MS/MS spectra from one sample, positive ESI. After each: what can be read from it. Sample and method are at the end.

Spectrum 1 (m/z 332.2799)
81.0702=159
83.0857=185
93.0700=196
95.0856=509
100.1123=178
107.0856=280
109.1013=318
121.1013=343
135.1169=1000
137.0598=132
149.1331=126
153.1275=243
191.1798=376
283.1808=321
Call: Ion C18H38NO4+, likely [M+NH4]+ of C18H34O4; structure open. Estimated probability 0.85. Elutes at 9.7 min.
Possible structures for C18H34O4 [M+NH4]+ (probability): CC(C)CC(C)(C#CC(C)(CC(C)C)OCCO)OCCO 0.29; something else 0.71

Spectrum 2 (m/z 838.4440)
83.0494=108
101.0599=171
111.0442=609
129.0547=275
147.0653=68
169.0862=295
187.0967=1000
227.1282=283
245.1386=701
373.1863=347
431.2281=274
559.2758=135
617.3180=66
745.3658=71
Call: Ion C39H68NO18+, likely [M+NH4]+ of C39H64O18; structure open. Estimated probability 0.82. Elutes at 9.8 min.

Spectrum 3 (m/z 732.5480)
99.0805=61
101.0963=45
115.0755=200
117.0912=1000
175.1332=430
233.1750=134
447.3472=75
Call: [M+NH4]+ of C36H74O13, probably PPG (12), CC(O)COC(C)COC(C)COC(C)COC(C)COC(C)COC(C)COC(C)COC(C)COC(C)COC(C)COC(C)CO. Class: Organooxygen compounds. Estimated probability 0.89. Elutes at 9.9 min.
Possible structures for C36H74O13 [M+NH4]+ (probability): PPG (12), CC(O)COC(C)COC(C)COC(C)COC(C)COC(C)COC(C)COC(C)COC(C)COC(C)COC(C)COC(C)CO 0.89; something else 0.11

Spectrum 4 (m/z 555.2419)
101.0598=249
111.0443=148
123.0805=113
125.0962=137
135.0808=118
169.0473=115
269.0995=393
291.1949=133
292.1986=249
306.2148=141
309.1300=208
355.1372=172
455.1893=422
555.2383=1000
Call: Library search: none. Formula: undetermined. By mass alone: 125.0962 C8H13O+, 111.0443 C6H7O2+, 101.0598 C5H9O2+. Elutes at 9.9 min.

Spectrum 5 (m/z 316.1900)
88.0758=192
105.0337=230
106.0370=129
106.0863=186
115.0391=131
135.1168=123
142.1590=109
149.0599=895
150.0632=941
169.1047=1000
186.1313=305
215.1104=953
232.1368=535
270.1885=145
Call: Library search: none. Formula: undetermined. By mass alone: 115.0391 C5H7O3+, 106.0863 C4H12NO2+, 88.0758 C4H10NO+. Elutes at 9.9 min.

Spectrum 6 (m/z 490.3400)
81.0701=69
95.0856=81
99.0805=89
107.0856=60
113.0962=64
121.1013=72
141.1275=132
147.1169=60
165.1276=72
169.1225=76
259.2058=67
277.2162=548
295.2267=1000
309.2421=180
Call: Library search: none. Formula: undetermined. By mass alone: 141.1275 C9H17O+, 99.0805 C6H11O+, 95.0856 C7H11+. Elutes at 10.0 min.

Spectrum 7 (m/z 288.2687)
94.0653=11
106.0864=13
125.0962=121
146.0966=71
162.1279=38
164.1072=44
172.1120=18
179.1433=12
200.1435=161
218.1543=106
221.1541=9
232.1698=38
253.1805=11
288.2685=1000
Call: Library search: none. Formula: undetermined. By mass alone: 162.1279 C11H16N+, 146.0966 C10H12N+, 94.0653 C6H8N+. Elutes at 9.7 min.

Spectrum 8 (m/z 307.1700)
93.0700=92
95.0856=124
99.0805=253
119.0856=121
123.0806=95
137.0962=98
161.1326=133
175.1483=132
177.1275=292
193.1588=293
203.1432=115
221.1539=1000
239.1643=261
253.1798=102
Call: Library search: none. Tentative formulas, best first: C21H23O2+, score 0.60. By mass alone: 161.1326 C12H17+, 99.0805 C6H11O+, 95.0856 C7H11+. Elutes at 9.9 min.

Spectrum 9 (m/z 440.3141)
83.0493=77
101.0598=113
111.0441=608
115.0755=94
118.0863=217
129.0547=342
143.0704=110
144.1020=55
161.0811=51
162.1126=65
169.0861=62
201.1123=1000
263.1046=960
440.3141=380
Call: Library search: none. Tentative formulas, best first: C21H47NO6P+, score 0.86. The first would be C21H46NO6P as [M+H]+. By mass alone: 129.0547 C6H9O3+, 118.0863 C5H12NO2+, 111.0441 C6H7O2+. Elutes at 10.0 min.

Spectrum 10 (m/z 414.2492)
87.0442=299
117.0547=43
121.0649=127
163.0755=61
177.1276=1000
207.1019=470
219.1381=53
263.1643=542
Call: Ion C21H36NO7+, likely [M+NH4]+ of C21H32O7; structure open. Class: Benzene and substituted derivatives. Estimated probability 0.88. Elutes at 9.8 min.

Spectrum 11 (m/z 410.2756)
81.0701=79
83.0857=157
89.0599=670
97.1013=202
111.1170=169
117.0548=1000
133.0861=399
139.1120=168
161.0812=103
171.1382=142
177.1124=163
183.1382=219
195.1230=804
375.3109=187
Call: Ion C19H40NO8+, likely [M+NH4]+ of C19H36O8; structure open. Estimated probability 0.83. Elutes at 9.7 min.

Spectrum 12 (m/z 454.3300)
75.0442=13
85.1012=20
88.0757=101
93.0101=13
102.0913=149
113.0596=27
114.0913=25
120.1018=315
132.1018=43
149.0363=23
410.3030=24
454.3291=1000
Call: Tentative composition C22H49NO6P+. A better scan would help confirm this. Estimated probability 0.60. Elutes at 9.9 min.

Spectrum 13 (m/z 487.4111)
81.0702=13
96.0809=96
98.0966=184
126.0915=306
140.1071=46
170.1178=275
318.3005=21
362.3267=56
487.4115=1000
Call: Tentative composition C27H55N2O5+. Estimated probability 0.56. Elutes at 9.9 min.

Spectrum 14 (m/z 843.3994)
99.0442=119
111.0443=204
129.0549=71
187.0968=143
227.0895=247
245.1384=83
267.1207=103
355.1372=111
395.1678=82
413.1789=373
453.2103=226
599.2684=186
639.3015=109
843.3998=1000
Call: Tentative composition C39H64NaO18+. Estimated probability 0.64. Elutes at 9.8 min.

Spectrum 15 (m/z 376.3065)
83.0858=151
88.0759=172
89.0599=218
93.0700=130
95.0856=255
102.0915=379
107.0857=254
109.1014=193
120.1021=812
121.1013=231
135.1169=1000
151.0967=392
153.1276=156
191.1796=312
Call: Tentative composition C20H42NO5+. Estimated probability 0.72. Elutes at 9.7 min.

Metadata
Source given for the study: environmental samples
MS platform: Q Exactive
This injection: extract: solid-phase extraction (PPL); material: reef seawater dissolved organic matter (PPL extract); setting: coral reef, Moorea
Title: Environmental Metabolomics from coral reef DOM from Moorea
